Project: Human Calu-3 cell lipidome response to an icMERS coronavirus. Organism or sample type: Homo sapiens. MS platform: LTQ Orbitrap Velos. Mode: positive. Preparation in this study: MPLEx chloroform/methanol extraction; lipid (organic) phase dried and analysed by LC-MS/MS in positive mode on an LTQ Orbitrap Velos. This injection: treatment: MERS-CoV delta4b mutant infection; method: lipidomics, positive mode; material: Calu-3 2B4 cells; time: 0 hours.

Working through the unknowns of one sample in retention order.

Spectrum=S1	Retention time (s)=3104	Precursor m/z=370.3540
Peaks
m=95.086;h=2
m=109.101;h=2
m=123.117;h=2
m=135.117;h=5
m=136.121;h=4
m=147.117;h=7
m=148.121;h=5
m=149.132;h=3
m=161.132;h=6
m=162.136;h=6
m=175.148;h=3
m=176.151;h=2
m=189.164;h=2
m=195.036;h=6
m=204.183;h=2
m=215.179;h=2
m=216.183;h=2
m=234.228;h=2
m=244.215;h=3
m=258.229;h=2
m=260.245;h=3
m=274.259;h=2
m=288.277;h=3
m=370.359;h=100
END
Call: The ion is C27H45+. The selected precursor is its M+1 isotope peak.

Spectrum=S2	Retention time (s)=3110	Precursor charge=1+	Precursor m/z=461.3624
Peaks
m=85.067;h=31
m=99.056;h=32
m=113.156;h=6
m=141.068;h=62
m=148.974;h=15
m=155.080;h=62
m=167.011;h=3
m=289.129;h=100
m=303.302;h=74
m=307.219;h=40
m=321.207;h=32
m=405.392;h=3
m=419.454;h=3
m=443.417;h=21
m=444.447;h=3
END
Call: The ion is C29H49O4+. A better scan would help confirm this. Some main peaks are unassigned, so the spectrum may be mixed.

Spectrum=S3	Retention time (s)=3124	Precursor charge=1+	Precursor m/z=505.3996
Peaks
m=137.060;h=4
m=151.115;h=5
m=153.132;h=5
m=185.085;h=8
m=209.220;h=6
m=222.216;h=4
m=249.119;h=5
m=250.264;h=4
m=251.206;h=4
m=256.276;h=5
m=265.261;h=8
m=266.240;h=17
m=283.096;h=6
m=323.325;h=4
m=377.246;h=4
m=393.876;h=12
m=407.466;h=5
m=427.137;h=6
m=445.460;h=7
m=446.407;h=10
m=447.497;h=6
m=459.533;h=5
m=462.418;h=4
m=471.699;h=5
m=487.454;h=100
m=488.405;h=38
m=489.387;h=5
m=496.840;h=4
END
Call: Ion formula probably C30H53N2O4+. A better scan would help confirm this. Some main peaks are unassigned, so the spectrum may be mixed.

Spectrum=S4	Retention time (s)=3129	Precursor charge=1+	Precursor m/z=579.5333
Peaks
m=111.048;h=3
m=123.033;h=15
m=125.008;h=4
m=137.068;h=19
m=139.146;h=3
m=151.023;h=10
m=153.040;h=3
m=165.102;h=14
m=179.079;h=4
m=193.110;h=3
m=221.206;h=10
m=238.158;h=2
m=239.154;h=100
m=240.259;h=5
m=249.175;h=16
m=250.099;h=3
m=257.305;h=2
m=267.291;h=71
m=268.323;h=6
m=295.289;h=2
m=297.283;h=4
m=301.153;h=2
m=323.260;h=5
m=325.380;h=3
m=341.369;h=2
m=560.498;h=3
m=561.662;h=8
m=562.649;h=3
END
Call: The ion is C37H71O4+. A better scan would help confirm this.

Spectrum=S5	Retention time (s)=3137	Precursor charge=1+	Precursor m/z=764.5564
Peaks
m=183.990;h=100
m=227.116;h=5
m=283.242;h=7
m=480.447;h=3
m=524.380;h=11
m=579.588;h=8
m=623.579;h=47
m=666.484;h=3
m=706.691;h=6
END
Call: Ion formula probably C44H79NO7P+. A better scan would help confirm this.

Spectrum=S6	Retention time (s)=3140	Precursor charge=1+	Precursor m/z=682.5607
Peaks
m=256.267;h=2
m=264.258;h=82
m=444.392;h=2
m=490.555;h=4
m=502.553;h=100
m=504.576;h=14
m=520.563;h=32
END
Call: Reads as inorganic or metal-containing ion. Confidence 0.80.

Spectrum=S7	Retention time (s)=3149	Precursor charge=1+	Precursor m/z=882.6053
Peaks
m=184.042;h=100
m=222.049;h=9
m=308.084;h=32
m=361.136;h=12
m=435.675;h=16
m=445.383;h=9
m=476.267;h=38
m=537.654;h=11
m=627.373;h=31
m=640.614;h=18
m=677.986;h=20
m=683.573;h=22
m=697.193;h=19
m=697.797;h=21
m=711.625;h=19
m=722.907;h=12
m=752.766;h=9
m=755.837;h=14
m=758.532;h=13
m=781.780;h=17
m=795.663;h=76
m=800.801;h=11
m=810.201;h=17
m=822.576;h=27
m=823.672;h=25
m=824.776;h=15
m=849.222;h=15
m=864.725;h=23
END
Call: Ion formula probably C45H89NO13P+. This ion alone may not settle the call.

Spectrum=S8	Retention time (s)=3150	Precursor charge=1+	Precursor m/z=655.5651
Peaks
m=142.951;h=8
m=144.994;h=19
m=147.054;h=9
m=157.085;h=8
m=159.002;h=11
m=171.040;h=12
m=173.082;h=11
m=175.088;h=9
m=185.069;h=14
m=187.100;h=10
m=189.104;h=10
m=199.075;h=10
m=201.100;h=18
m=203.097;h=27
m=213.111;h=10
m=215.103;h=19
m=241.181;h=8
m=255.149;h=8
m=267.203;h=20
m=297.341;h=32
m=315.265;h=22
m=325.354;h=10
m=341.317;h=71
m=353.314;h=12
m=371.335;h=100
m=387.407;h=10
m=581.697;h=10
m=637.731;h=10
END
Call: The ion is C43H75O4+. A better scan would help confirm this. Some main peaks are unassigned, so the spectrum may be mixed.
